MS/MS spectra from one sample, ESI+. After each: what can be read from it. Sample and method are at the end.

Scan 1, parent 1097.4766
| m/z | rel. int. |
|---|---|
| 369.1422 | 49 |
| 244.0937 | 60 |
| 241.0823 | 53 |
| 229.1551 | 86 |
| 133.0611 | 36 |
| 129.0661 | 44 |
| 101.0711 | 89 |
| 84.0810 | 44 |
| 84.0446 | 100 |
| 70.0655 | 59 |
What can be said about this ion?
Fragments with one fitting formula: 129.0661 C5H9N2O2+, 101.0711 C4H9N2O+, 84.0810 C5H10N+, 84.0446 C4H6NO+, 70.0655 C4H8N+. Possible markers: 84.0810 (lysine or pipecolate immonium), 84.0446 (glutamate or glutamine fragment), 70.0655 (proline immonium). tR 2.5 min.

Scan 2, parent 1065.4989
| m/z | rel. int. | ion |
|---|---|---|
| 295.1785 | 22 | C17H24N2NaO+ |
| 264.0984 | 26 | C12H14N3O4+ |
| 226.1189 | 63 | C10H16N3O3+ |
| 196.1084 | 43 | C9H14N3O2+ |
| 185.1287 | 33 | C9H17N2O2+ |
| 157.1338 | 60 | C8H17N2O+ |
| 129.1025 | 46 | C6H13N2O+ |
| 86.0967 | 54 | C5H12N+ |
| 84.0810 | 53 | C5H10N+ |
| 70.0656 | 100 | C4H8N+ |
Annotation?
Best ion formula, uncertain: C47H70N12NaO15+. This ion alone may not settle the call. tR 2.6 min.

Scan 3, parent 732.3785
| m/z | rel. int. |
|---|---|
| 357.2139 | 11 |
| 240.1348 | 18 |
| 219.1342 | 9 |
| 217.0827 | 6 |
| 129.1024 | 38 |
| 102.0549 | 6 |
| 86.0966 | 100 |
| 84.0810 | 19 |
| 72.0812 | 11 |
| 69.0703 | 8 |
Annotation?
Fragments with one fitting formula: 129.1024 C6H13N2O+, 102.0549 C4H8NO2+, 86.0966 C5H12N+, 84.0810 C5H10N+, 72.0812 C4H10N+, 69.0703 C5H9+. Possible markers: 86.0966 (leucine or isoleucine immonium), 84.0810 (lysine or pipecolate immonium). tR 2.6 min.

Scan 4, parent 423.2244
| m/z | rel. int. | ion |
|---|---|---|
| 423.2243 | 4 | C20H31N4O6+ (precursor) |
| 405.2138 | 8 | C20H29N4O5+ (H2O lost) |
| 294.1815 | 3 |  |
| 258.1448 | 4 | C11H20N3O4+ |
| 240.1346 | 34 | C11H18N3O3+ |
| 222.1240 | 10 | C11H16N3O2+ |
| 129.1023 | 100 | C6H13N2O+ |
| 120.0809 | 4 |  |
| 84.0810 | 23 | C5H10N+ |
| 84.0446 | 3 |  |
Annotation?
[M+H]+ of C20H30N4O6; probably Glu-Lys-Phe, NCCCCC(NC(=O)C(N)CCC(=O)O)C(=O)NC(Cc1ccccc1)C(=O)O or a near isomer. tR 2.6 min.
Structure candidates for C20H30N4O6 [M+H]+, most likely first: Glu-Lys-Phe, NCCCCC(NC(=O)C(N)CCC(=O)O)C(=O)NC(Cc1ccccc1)C(=O)O: 0.75 | other: 0.25

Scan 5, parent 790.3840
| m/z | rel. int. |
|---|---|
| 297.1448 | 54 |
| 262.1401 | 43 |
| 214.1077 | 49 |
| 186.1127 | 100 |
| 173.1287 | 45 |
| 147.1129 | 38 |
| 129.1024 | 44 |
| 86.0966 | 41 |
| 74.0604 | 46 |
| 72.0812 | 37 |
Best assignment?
Fragments with one fitting formula: 173.1287 C8H17N2O2+, 147.1129 C6H15N2O2+, 129.1024 C6H13N2O+, 86.0966 C5H12N+, 74.0604 C3H8NO+, 72.0812 C4H10N+. Possible markers: 86.0966 (leucine or isoleucine immonium). tR 2.6 min.

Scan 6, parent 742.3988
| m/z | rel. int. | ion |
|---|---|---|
| 397.2087 | 24 | C18H29N4O6+ |
| 383.1922 | 23 |  |
| 284.1243 | 95 | C12H18N3O5+ |
| 197.1284 | 19 | C10H17N2O2+ |
| 169.1338 | 23 | C9H17N2O+ |
| 155.0817 | 63 | C7H11N2O2+ |
| 120.0808 | 34 | C8H10N+ |
| 86.0966 | 52 | C5H12N+ |
| 72.0811 | 47 | C4H10N+ |
| 70.0655 | 100 | C4H8N+ |
What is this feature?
Tentatively CCC(C)C(NC(=O)C(CCC(=O)O)NC(=O)CNC(=O)C1CCCN1C(=O)C(N)C(C)C)C(=O)NC(C(=O)NC(CCC(=O)O)C(=O)O)C(C)C or a related isomer (C33H55N7O12, [M+H]+). tR 2.7 min.
Structure candidates for C33H55N7O12 [M+H]+, most likely first: CCC(C)C(NC(=O)C(CCC(=O)O)NC(=O)CNC(=O)C1CCCN1C(=O)C(N)C(C)C)C(=O)NC(C(=O)NC(CCC(=O)O)C(=O)O)C(C)C: 0.43 | CC(C)CC(NC(=O)C(CCC(=O)O)NC(=O)CNC(=O)C1CCCN1C(=O)C(N)C(C)C)C(=O)NC(C(=O)NC(CCC(=O)O)C(=O)O)C(C)C (in silico): 0.03 | other: 0.54

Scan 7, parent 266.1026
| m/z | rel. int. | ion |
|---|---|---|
| 248.0923 | 6 | C13H14NO4+ (H2O lost) |
| 230.0821 | 3 |  |
| 220.0971 | 9 | C12H14NO3+ (CH2O2 lost) |
| 202.0865 | 31 | C12H12NO2+ (CH2O2 + H2O lost) |
| 166.0866 | 19 | C9H12NO2+ (piece *NC(Cc1ccccc1)C(=O)O) |
| 131.0493 | 4 | C9H7O+ |
| 120.0810 | 100 | C8H10N+ phenylalanine immonium |
| 104.0530 | 5 |  |
| 101.0235 | 15 | C4H5O3+ (piece *C(=O)CCC(=O)O) |
| 72.0812 | 3 |  |
Which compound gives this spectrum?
[M+H]+ of C13H15NO5, probably N-succinyl-phenylalanine, O=C(O)CCC(=O)NC(Cc1ccccc1)C(=O)O. tR 2.8 min.
Structure candidates for C13H15NO5 [M+H]+, most likely first: N-succinyl-phenylalanine, O=C(O)CCC(=O)NC(Cc1ccccc1)C(=O)O: 0.74 | other: 0.26

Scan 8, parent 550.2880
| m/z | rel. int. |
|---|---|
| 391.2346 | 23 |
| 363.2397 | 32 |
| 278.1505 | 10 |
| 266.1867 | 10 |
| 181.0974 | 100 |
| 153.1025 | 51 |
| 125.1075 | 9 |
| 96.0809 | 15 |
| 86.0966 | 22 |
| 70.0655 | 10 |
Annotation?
Ranked ion formulas (unconfirmed): C26H40N5O8+ (score 0.15, explains 100%). Fragments with one fitting formula: 153.1025 C8H13N2O+, 125.1075 C7H13N2+, 96.0809 C6H10N+, 86.0966 C5H12N+, 70.0655 C4H8N+. Possible markers: 86.0966 (leucine or isoleucine immonium). tR 2.8 min.

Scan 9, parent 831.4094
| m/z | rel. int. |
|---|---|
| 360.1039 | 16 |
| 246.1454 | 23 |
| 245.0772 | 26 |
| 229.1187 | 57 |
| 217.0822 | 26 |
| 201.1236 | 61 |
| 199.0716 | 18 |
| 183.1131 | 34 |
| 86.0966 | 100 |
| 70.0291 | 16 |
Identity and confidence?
Fragments with one fitting formula: 86.0966 C5H12N+, 70.0291 C3H4NO+. Possible markers: 86.0966 (leucine or isoleucine immonium). tR 2.9 min.

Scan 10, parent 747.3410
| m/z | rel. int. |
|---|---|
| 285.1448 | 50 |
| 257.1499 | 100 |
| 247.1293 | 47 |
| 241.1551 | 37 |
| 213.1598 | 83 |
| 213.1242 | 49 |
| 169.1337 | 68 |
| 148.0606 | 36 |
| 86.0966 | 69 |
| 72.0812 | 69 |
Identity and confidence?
Ranked ion formulas (unconfirmed): C30H55N2O19+ (score 0.19, explains 97%). Fragments with one fitting formula: 169.1337 C9H17N2O+, 148.0606 C5H10NO4+, 86.0966 C5H12N+, 72.0812 C4H10N+. Possible markers: 86.0966 (leucine or isoleucine immonium). tR 3.0 min.

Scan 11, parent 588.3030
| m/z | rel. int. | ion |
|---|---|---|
| 326.1714 | 22 | C15H24N3O5+ |
| 263.1393 | 42 | C14H19N2O3+ |
| 209.0926 | 11 | C10H13N2O3+ |
| 197.1287 | 40 | C10H17N2O2+ |
| 181.0974 | 11 | C9H13N2O2+ |
| 169.1338 | 68 | C9H17N2O+ |
| 166.0864 | 25 | C9H12NO2+ |
| 120.0809 | 15 | C8H10N+ |
| 86.0966 | 6 | C5H12N+ |
| 70.0655 | 100 | C4H8N+ |
Best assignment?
Tentatively CC(C)C(NC(=O)C1CCCN1)C(=O)NC(CCC(=O)O)C(=O)N1CCCC1C(=O)NC(Cc1ccccc1)C(=O)O or a related isomer (C29H41N5O8, [M+H]+). tR 3.1 min.
Structure candidates for C29H41N5O8 [M+H]+, most likely first: CC(C)C(NC(=O)C1CCCN1)C(=O)NC(CCC(=O)O)C(=O)N1CCCC1C(=O)NC(Cc1ccccc1)C(=O)O: 0.39 | CC(C)C(N)C(=O)N1CCCC1C(=O)NC(CCC(=O)O)C(=O)N1CCCC1C(=O)NC(Cc1ccccc1)C(=O)O (in silico): 0.06 | other: 0.55

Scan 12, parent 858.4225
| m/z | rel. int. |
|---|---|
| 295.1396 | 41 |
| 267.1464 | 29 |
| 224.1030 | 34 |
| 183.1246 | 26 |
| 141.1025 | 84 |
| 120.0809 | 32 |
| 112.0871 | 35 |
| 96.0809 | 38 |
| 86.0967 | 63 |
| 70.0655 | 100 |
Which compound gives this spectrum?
Fragments with one fitting formula: 141.1025 C7H13N2O+, 120.0809 C8H10N+, 112.0871 C5H10N3+, 96.0809 C6H10N+, 86.0967 C5H12N+, 70.0655 C4H8N+. Possible markers: 120.0809 (phenylalanine immonium), 86.0967 (leucine or isoleucine immonium), 70.0655 (proline immonium). tR 3.1 min.

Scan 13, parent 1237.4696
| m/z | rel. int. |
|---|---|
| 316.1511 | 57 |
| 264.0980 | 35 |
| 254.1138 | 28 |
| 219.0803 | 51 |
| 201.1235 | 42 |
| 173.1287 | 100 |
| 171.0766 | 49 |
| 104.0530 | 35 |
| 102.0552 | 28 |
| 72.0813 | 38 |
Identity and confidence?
Fragments with one fitting formula: 173.1287 C8H17N2O2+, 171.0766 C7H11N2O3+, 102.0552 C4H8NO2+, 72.0813 C4H10N+. tR 3.2 min.

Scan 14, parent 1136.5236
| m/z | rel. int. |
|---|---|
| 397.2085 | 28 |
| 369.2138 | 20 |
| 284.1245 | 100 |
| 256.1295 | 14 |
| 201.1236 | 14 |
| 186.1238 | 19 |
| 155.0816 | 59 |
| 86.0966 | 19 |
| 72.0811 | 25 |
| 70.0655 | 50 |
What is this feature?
Fragments with one fitting formula: 155.0816 C7H11N2O2+, 86.0966 C5H12N+, 72.0811 C4H10N+, 70.0655 C4H8N+. Possible markers: 86.0966 (leucine or isoleucine immonium), 70.0655 (proline immonium). tR 3.2 min.

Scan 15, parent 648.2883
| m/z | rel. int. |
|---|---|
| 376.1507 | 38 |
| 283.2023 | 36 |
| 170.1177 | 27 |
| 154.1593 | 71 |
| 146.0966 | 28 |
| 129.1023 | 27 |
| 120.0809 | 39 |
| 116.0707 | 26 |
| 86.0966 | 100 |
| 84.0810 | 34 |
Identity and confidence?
Ranked ion formulas (unconfirmed): C33H43N3NaO9+ (score 0.20, explains 96%). Fragments with one fitting formula: 170.1177 C9H16NO2+, 154.1593 C10H20N+, 146.0966 C10H12N+, 129.1023 C6H13N2O+, 120.0809 C8H10N+, 116.0707 C5H10NO2+, 86.0966 C5H12N+, 84.0810 C5H10N+. Possible markers: 120.0809 (phenylalanine immonium), 86.0966 (leucine or isoleucine immonium), 84.0810 (lysine or pipecolate immonium). tR 3.3 min.

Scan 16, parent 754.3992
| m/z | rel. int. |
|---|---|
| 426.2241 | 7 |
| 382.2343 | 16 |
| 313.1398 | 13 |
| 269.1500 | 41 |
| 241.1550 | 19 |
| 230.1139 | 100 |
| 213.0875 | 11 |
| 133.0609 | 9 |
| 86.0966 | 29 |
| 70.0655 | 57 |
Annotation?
Fragments with one fitting formula: 86.0966 C5H12N+, 70.0655 C4H8N+. Possible markers: 86.0966 (leucine or isoleucine immonium), 70.0655 (proline immonium). tR 3.4 min.

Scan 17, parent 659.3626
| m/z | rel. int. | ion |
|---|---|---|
| 415.1826 | 11 | C17H27N4O8+ |
| 286.1404 | 20 | C12H20N3O5+ |
| 263.1408 | 9 |  |
| 245.1126 | 19 | C10H17N2O5+ |
| 243.1339 | 13 | C11H19N2O4+ |
| 129.1023 | 8 | C6H13N2O+ |
| 120.0810 | 10 | C8H10N+ |
| 86.0966 | 100 | C5H12N+ |
| 84.0811 | 9 | C5H10N+ |
| 70.0655 | 63 | C4H8N+ |
What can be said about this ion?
Best ion formula, uncertain: C29H51N6O11+. This spectrum alone may not be enough to confirm it. tR 3.5 min.

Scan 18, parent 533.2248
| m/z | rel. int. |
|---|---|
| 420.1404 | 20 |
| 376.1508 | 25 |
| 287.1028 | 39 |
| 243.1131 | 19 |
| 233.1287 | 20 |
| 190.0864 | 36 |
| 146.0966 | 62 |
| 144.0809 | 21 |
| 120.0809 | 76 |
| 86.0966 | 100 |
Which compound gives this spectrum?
Ranked ion formulas (unconfirmed): C25H33N4O9+ (score 0.27, explains 100%). Fragments with one fitting formula: 146.0966 C10H12N+, 144.0809 C10H10N+, 120.0809 C8H10N+, 86.0966 C5H12N+. Possible markers: 120.0809 (phenylalanine immonium), 86.0966 (leucine or isoleucine immonium). tR 3.5 min.

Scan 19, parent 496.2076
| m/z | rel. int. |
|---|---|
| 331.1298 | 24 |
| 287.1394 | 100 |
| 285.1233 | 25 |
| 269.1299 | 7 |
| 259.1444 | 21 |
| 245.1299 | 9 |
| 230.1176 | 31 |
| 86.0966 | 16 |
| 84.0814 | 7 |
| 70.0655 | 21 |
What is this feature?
Fragments with one fitting formula: 86.0966 C5H12N+, 84.0814 C5H10N+, 70.0655 C4H8N+. Possible markers: 86.0966 (leucine or isoleucine immonium), 70.0655 (proline immonium). tR 3.5 min.

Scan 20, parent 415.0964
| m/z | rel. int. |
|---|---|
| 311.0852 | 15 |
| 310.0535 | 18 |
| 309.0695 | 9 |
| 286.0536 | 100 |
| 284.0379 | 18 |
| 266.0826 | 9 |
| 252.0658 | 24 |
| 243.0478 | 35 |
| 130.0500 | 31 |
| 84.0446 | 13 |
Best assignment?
Ranked ion formulas (unconfirmed): C20H19N2O6S+ (score 0.51, explains 93%). If right, neutral C20H18N2O6S, [M+H]+. Under C20H19N2O6S+: fragment formulas: 311.0852 C17H15N2O2S+, 310.0535 C17H12NO3S+, 309.0695 C17H13N2O2S+, 286.0536 C15H12NO3S+, 284.0379 C15H10NO3S+, 252.0658 C15H10NO3+, 243.0478 C14H11O2S+, 130.0500 C5H8NO3+, 84.0446 C4H6NO+. Precursor loses C5H7NO3 to 286.0536. tR 3.5 min.

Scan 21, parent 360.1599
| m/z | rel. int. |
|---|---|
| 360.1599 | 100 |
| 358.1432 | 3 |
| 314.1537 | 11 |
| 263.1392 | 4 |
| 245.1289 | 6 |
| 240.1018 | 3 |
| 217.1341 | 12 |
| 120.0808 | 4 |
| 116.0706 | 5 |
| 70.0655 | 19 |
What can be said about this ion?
Ranked ion formulas (unconfirmed): C15H26N3O5S+ (score 0.12, explains 91%). Precursor loses CH2O2 to 314.1537. Fragments with one fitting formula: 120.0808 C8H10N+, 116.0706 C5H10NO2+, 70.0655 C4H8N+. Possible markers: 120.0808 (phenylalanine immonium), 70.0655 (proline immonium). tR 3.5 min.

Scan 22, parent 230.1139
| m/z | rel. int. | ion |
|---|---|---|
| 230.1165 | 35 | C9H16N3O4+ (precursor) |
| 213.0872 | 11 | C9H13N2O4+ (NH3 lost) |
| 212.1070 | 3 |  |
| 212.0372 | 4 |  |
| 207.0318 | 3 |  |
| 202.0863 | 12 |  |
| 133.0605 | 8 | C4H9N2O3+ (C5H7NO lost) |
| 131.9745 | 2 |  |
| 113.9638 | 3 |  |
| 70.0655 | 100 | C4H8N+ |
What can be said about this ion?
Ion C9H16N3O4+, likely [M+H]+ of C9H15N3O4; structure open. This spectrum alone may not be enough to confirm it. tR 3.5 min.
Structure candidates for C9H15N3O4 [M+H]+, most likely first: prolylasparagine, NC(=O)CC(NC(=O)C1CCCN1)C(=O)O: 0.48 | other: 0.52

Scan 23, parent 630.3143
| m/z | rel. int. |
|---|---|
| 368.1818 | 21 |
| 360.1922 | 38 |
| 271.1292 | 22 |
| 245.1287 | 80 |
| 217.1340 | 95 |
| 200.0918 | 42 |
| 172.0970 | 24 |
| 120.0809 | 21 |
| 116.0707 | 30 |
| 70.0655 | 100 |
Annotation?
Fragments with one fitting formula: 172.0970 C8H14NO3+, 120.0809 C8H10N+, 116.0707 C5H10NO2+, 70.0655 C4H8N+. Possible markers: 120.0809 (phenylalanine immonium), 70.0655 (proline immonium). tR 3.6 min.

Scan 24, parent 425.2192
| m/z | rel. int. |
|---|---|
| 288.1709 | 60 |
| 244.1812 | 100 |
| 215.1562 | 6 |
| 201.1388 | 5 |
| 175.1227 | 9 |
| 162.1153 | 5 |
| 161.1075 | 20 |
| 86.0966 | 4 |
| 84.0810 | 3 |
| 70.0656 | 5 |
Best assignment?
Ranked ion formulas (unconfirmed): C23H29N4O4+ (score 0.17, explains 93%). Fragments with one fitting formula: 161.1075 C10H13N2+. tR 3.6 min.

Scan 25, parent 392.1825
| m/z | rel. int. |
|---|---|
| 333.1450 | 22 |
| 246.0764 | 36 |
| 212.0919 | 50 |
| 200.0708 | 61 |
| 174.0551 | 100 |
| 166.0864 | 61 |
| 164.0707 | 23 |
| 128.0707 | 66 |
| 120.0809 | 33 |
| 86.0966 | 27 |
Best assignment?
Ranked ion formulas (unconfirmed): C19H26N3O6+ (score 0.54, explains 100%). If right, neutral C19H25N3O6, [M+H]+. Under C19H26N3O6+: main product ions: 333.1450 C17H21N2O5+, 246.0764 C13H12NO4+, 212.0919 C10H14NO4+, 200.0708 C12H10NO2+, 174.0551 C10H8NO2+, 166.0864 C9H12NO2+, 164.0707 C9H10NO2+, 128.0707 C6H10NO2+, 120.0809 C8H10N+, 86.0966 C5H12N+. tR 3.6 min.

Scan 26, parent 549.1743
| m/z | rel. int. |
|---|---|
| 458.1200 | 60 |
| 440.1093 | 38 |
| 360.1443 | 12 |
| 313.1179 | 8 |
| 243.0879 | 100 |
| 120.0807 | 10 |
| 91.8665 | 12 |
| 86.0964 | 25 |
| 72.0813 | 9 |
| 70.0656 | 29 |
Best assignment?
Fragments with one fitting formula: 120.0807 C8H10N+, 86.0964 C5H12N+, 72.0813 C4H10N+, 70.0656 C4H8N+. Possible markers: 86.0964 (leucine or isoleucine immonium), 70.0656 (proline immonium). tR 3.6 min.

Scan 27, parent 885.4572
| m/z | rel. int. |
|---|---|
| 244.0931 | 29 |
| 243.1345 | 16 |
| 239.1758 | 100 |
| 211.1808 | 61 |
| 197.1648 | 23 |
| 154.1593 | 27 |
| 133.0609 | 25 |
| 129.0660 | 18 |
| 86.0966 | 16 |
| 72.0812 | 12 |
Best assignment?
Fragments with one fitting formula: 154.1593 C10H20N+, 129.0660 C5H9N2O2+, 86.0966 C5H12N+, 72.0812 C4H10N+. Possible markers: 86.0966 (leucine or isoleucine immonium). tR 3.7 min.

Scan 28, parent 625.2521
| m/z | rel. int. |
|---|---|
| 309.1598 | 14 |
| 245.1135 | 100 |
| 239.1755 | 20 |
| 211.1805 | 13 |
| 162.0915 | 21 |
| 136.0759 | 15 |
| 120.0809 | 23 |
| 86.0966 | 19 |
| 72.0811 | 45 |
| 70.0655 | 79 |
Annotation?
Ranked ion formulas (unconfirmed): C34H36F3N2O6+ (score 0.47, explains 100%). Fragments with one fitting formula: 136.0759 C8H10NO+, 120.0809 C8H10N+, 86.0966 C5H12N+, 72.0811 C4H10N+, 70.0655 C4H8N+. Possible markers: 120.0809 (phenylalanine immonium), 86.0966 (leucine or isoleucine immonium), 70.0655 (proline immonium). tR 3.7 min.

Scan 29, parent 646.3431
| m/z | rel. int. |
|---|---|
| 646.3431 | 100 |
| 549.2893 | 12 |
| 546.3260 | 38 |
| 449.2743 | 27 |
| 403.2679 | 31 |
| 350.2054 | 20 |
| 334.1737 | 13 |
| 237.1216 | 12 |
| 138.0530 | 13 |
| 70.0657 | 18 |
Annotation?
Fragments with one fitting formula: 70.0657 C4H8N+. Possible markers: 70.0657 (proline immonium). tR 3.8 min.

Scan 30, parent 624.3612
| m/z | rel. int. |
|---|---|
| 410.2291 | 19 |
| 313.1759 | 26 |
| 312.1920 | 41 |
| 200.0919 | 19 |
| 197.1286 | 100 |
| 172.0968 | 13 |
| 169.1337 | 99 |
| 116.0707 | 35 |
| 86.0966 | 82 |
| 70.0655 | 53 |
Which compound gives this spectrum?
Ranked ion formulas (unconfirmed): C30H50N5O9+ (score 0.50, explains 98%). Fragments with one fitting formula: 172.0968 C8H14NO3+, 169.1337 C9H17N2O+, 116.0707 C5H10NO2+, 86.0966 C5H12N+, 70.0655 C4H8N+. Possible markers: 86.0966 (leucine or isoleucine immonium), 70.0655 (proline immonium). tR 3.8 min.

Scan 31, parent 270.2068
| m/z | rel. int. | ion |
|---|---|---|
| 270.2067 | 10 | C15H28NO3+ (precursor) |
| 224.2012 | 3 |  |
| 128.0707 | 100 | C6H10NO2+ |
| 82.0653 | 10 | C5H8N+ |
Annotation?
Ion C15H28NO3+, likely [M+H]+ of C15H27NO3; structure open. tR 3.8 min.

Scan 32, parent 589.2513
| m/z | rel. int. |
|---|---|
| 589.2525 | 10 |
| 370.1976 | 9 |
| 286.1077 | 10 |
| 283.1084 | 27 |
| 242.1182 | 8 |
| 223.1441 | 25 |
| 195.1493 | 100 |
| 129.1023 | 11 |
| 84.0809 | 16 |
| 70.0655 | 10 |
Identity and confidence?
Fragments with one fitting formula: 129.1023 C6H13N2O+, 84.0809 C5H10N+, 70.0655 C4H8N+. Possible markers: 84.0809 (lysine or pipecolate immonium). tR 3.8 min.

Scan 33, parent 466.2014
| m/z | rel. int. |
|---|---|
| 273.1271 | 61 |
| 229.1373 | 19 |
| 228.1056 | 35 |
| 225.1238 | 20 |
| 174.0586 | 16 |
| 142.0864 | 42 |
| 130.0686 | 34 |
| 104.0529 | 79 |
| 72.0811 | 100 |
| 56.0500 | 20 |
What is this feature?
Ranked ion formulas (unconfirmed): C22H32N3O6S+ (score 0.45, explains 97%). Fragments with one fitting formula: 142.0864 C7H12NO2+, 72.0811 C4H10N+, 56.0500 C3H6N+. tR 3.9 min.

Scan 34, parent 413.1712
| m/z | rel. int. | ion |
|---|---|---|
| 248.0920 | 3 |  |
| 220.0971 | 21 | C12H14NO3+ |
| 202.0870 | 3 |  |
| 166.0865 | 23 | C9H12NO2+ |
| 120.0809 | 100 | C8H10N+ |
| 116.0709 | 2 |  |
| 101.0234 | 5 | C4H5O3+ |
| 70.0656 | 3 |  |
What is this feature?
Tentatively O=C(O)CCC(=O)NC(Cc1ccccc1)C(=O)NC(Cc1ccccc1)C(=O)O or a related isomer (C22H24N2O6, [M+H]+). tR 3.9 min.
Structure candidates for C22H24N2O6 [M+H]+, most likely first: O=C(O)CCC(=O)NC(Cc1ccccc1)C(=O)NC(Cc1ccccc1)C(=O)O: 0.67 | other: 0.33

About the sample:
Organism listed for the study: Bacteria
Instrument: Q Exactive
Study design: Cheese-associated bacterial cultures were grown under different levels of iron limitation, with and without added iron, and extracted with methanol to look for siderophores. Cultures of two isolates and a CCA medium series are compared across dilution levels of the medium.
Strain: JB182
Data set: Cheese culture extracts 20190516
